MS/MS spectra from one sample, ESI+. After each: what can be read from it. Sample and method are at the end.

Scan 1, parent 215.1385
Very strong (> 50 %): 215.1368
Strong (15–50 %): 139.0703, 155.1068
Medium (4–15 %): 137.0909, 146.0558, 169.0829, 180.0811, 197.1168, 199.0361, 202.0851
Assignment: Best ion formula, uncertain: C10H19N2O3+. A better scan would help confirm this. tR 2.4 min.

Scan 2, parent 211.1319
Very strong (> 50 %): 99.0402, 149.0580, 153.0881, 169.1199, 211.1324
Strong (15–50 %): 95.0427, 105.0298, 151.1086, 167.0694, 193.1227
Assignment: Best ion formula, uncertain: C12H19O3+. tR 2.4 min.

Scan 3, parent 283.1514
Very strong (> 50 %): 283.1501 [C15H23O5+ (precursor)]
Strong (15–50 %): 265.1419 [C15H21O4+ (H2O lost)]
Medium (4–15 %): 266.1461, 281.1351
Weak (≤ 4 %): 123.0755, 165.0892 [C10H13O2+], 247.1269, 249.1440, 261.0630, 267.1210 [C14H19O5+ (CH4 lost)]
Assignment: Best ion formula, uncertain: C15H23O5+. Another ion of the same compound would help confirm this. tR 2.4 min.

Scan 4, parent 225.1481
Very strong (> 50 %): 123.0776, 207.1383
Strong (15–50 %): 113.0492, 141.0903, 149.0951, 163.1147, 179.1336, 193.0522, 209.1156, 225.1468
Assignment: Best ion formula, uncertain: C13H21O3+. tR 2.4 min.

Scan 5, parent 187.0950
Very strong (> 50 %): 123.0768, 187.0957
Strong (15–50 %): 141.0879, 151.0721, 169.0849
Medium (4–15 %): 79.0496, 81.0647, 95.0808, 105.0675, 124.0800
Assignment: Composition C9H15O4+; not identified further. A better scan would help confirm this. tR 2.4 min.

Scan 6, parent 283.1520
Very strong (> 50 %): 283.1513 [C15H23O5+ (precursor)]
Strong (15–50 %): 265.1397 [C15H21O4+ (H2O lost)]
Medium (4–15 %): 281.1376
Weak (≤ 4 %): 137.0936, 169.0758, 219.1444, 241.0117, 259.0262, 266.1421, 267.1241 [C14H19O5+ (CH4 lost)]
Assignment: Best ion formula, uncertain: C15H23O5+. A better scan would help confirm this. tR 2.4 min.
Possible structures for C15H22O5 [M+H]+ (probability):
artemisinin, CC1CCC2C(C)C(=O)OC3OC4(C)CCC1C32OO4 11%
11-O-debenzoyltashironin, CC1CCC2(O)C13CC(=O)C1(C)C(O)(OCC21C)C3O 5%
C=C1C(O)OC2OC3(C)CCC4C(C)CCC1C24OO3 4%
other 80%

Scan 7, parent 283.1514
Very strong (> 50 %): 283.1513 [C15H23O5+ (precursor)]
Medium (4–15 %): 265.1409 [C15H21O4+ (H2O lost)], 281.1379
Weak (≤ 4 %): 163.0765, 207.1000 [C12H15O3+ (C3H8O2 lost)], 209.1159 [C12H17O3+ (C3H6O2 lost)], 237.1508, 247.1242, 266.1417, 267.1223 [C14H19O5+ (CH4 lost)]
Assignment: Best ion formula, uncertain: C15H23O5+. A better scan would help confirm this. tR 2.4 min.
Possible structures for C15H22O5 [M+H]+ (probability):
artemisinin, CC1CCC2C(C)C(=O)OC3OC4(C)CCC1C32OO4 11%
11-O-debenzoyltashironin, CC1CCC2(O)C13CC(=O)C1(C)C(O)(OCC21C)C3O 5%
C=C1C(O)OC2OC3(C)CCC4C(C)CCC1C24OO3 4%
other 80%

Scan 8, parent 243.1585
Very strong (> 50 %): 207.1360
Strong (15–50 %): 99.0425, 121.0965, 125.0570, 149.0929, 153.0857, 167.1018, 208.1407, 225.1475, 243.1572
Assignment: Best ion formula, uncertain: C13H23O4+. Some main peaks are unassigned, so the spectrum may be mixed. tR 2.4 min.

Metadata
Species: Homo sapiens
Mass spectrometer: maXis
Clinical group: healthy
Material: skin
Data set: DrugMetabolism
Accession: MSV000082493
